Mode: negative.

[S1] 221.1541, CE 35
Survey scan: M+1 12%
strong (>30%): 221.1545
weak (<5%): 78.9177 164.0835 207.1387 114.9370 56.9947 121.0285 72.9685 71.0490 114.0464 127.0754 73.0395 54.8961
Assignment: Ion formula probably C14H21O2-. May be an in-source fragment. It comes off at 5.2 min.

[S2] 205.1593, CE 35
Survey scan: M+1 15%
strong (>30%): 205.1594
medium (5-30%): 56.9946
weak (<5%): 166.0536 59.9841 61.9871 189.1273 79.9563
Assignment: Ion formula probably C14H21O-. A better scan would help confirm this. It comes off at 5.2 min.

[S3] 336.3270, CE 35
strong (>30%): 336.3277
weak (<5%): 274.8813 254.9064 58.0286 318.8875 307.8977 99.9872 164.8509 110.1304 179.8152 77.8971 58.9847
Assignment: Ion formula probably C22H42NO-. A better scan would help confirm this. It comes off at 5.2 min.

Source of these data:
Acquired on: Q Exactive
Run details: run type: pooled QC; method: HILIC negative mode DDA; chromatography: HILIC; SeQuant ZIC- pHILIC (150 x 2.1mm,5um); material: Marine particulate matter
Title: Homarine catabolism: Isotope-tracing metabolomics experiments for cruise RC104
